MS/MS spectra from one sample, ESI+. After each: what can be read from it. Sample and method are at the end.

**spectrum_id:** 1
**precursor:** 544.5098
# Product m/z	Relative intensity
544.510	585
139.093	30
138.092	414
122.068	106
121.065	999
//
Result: [M+H]+ of C36H65NO2; a weak lead is N-[2-(4-hydroxyphenyl)ethyl]octacosanamide, CCCCCCCCCCCCCCCCCCCCCCCCCCCC(=O)NCCc1ccc(O)cc1 or something close to it. Likely class: Phenols. Observed at 715 s.
Annotated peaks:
  121.065 = C8H9O+
  138.092 = C8H12NO+
  544.510 = C36H66NO2+ (precursor)
Structure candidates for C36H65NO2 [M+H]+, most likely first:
  0.56 N-[2-(4-hydroxyphenyl)ethyl]octacosanamide, CCCCCCCCCCCCCCCCCCCCCCCCCCCC(=O)NCCc1ccc(O)cc1
  0.44 none of these

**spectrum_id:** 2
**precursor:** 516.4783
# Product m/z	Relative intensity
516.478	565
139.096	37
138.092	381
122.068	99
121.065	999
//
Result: [M+H]+ of C34H61NO2; a weak lead is N-[2-(4-hydroxyphenyl)ethyl]hexacosanamide, CCCCCCCCCCCCCCCCCCCCCCCCCC(=O)NCCc1ccc(O)cc1 or something close to it. Likely class: Phenols. Observed at 675 s.
Annotated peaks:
  121.065 = C8H9O+
  138.092 = C8H12NO+
  516.478 = C34H62NO2+ (precursor)
Structure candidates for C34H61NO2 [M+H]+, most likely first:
  0.57 N-[2-(4-hydroxyphenyl)ethyl]hexacosanamide, CCCCCCCCCCCCCCCCCCCCCCCCCC(=O)NCCc1ccc(O)cc1
  0.43 none of these

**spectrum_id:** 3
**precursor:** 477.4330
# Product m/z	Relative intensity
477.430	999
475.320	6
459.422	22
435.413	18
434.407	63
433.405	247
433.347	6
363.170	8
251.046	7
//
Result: Tentative formulas, best first: C31H57O3+ (score 0.77, explains 47%). The first would be C31H56O3 as [M+H]+. If C31H57O3+: fragments: 459.422 C31H55O2+, 433.405 C29H53O2+. Observed at 679 s.

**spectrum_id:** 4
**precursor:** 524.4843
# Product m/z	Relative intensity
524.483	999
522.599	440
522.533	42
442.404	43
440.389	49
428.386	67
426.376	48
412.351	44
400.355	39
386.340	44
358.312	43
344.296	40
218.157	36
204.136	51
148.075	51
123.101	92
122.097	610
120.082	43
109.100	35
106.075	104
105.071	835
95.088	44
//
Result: Ion C36H62NO+, likely [M+H]+ of C36H61NO; structure open. Likely class: Fatty Acyls. Observed at 700 s.
Annotated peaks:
  105.071 = C8H9+
  120.082 = C8H10N+
  122.097 = C8H12N+
  148.075 = C9H10NO+
  344.296 = C23H38NO+ (loss of C13H24)
  358.312 = C24H40NO+ (loss of C12H22)
  440.389 = C30H50NO+ (loss of C6H12)
  442.404 = C30H52NO+ (loss of C6H10)
  524.483 = C36H62NO+ (precursor)

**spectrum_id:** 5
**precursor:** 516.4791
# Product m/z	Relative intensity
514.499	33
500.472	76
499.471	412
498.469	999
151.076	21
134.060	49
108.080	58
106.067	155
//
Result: Ion C34H62NO2+, likely [M+H]+ of C34H61NO2; structure open. Observed at 720 s.
Annotated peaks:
  108.080 = C7H10N+
  134.060 = C8H8NO+
  498.469 = C34H60NO+ (loss of H2O)

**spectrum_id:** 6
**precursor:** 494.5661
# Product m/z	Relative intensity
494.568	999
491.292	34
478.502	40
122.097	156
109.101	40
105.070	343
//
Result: Best ion formula, uncertain: C34H72N+. Observed at 697 s.

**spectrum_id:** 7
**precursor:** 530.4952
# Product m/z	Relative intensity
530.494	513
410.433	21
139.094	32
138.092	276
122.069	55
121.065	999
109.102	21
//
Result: [M+H]+ of C35H63NO2; a weak lead is N-[2-(4-hydroxyphenyl)ethyl]heptacosanamide, CCCCCCCCCCCCCCCCCCCCCCCCCCC(=O)NCCc1ccc(O)cc1 or something close to it. Likely class: Phenols. Observed at 693 s.
Annotated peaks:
  121.065 = C8H9O+
  138.092 = C8H12NO+
  530.494 = C35H64NO2+ (precursor)
Structure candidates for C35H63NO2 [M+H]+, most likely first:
  0.53 N-[2-(4-hydroxyphenyl)ethyl]heptacosanamide, CCCCCCCCCCCCCCCCCCCCCCCCCCC(=O)NCCc1ccc(O)cc1
  0.47 none of these

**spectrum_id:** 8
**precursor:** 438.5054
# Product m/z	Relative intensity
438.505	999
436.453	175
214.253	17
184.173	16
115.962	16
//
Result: Best ion formula, uncertain: C30H64N+. This scan alone may not settle the call. Observed at 703 s.

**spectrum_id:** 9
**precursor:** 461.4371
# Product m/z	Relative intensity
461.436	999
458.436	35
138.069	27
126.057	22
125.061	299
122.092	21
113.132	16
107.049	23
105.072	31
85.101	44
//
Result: Tentative formulas, best first: C31H57O2+ (score 0.70, explains 49%). If C31H57O2+: peaks explained: 125.061 C7H9O2+, 113.132 C8H17+, 107.049 C7H7O+, 85.101 C6H13+. Observed at 677 s.

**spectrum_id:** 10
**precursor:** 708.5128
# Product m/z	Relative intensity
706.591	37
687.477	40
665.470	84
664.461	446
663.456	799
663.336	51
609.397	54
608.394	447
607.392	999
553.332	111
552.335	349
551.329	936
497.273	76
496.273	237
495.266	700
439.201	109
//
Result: Precursor loses C2H7N to 663.456. Tentative formulas, best first: C44H71NO4P+ (score 0.09, explains 79%). Observed at 711 s.

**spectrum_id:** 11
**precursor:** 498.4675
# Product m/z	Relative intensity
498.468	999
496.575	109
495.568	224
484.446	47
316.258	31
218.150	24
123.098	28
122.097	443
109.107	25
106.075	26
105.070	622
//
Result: Low-mass fragments fit 122.097 C8H12N+, 105.070 C8H9+. Observed at 697 s.

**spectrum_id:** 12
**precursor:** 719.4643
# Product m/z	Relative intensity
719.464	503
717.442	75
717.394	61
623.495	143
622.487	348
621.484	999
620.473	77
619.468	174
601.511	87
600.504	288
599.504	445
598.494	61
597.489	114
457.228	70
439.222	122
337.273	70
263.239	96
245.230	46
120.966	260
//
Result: Likely the lipid PA 36:4 (C39H69O8P, [M+Na]+). This ion alone may not settle the call. Observed at 733 s.
Annotated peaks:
  439.222 = C21H37NaO6P+
  599.504 = C37H68NaO4+ (loss of C2HO4P)
  621.484 = C39H66NaO4+ (loss of H3PO4)
  719.464 = C39H69NaO8P+ (precursor)

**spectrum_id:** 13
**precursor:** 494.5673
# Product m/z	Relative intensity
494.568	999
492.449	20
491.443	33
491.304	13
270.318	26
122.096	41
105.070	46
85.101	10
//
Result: Best ion formula, uncertain: C34H72N+. Observed at 700 s.

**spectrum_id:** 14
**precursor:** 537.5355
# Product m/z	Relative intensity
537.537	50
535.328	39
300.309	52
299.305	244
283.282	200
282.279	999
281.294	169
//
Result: [M+H]+ of C34H68N2O2; a weak lead is N-[2-(hexadecanoylamino)ethyl]hexadecanamide, CCCCCCCCCCCCCCCC(=O)NCCNC(=O)CCCCCCCCCCCCCCC or something close to it. Likely class: Fatty Acyls. Observed at 716 s.
Annotated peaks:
  281.294 = C18H37N2+
  282.279 = C18H36NO+
  299.305 = C18H39N2O+
  537.537 = C34H69N2O2+ (precursor)
Structure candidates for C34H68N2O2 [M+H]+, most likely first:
  0.68 N-[2-(hexadecanoylamino)ethyl]hexadecanamide, CCCCCCCCCCCCCCCC(=O)NCCNC(=O)CCCCCCCCCCCCCCC
  0.32 none of these

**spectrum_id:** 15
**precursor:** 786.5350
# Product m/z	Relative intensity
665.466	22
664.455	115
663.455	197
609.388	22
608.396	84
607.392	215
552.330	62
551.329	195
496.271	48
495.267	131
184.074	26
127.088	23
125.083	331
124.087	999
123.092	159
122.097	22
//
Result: Low-mass fragments fit 124.087 C6H10N3+, 123.092 C7H11N2+. Observed at 710 s.

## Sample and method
Source given for the study: food metagenome
Mass spectrometer: maXis
Material: food
Method: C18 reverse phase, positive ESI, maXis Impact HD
Extract: ethanol-water
Study: GFOP - Food - Plate1-26;28
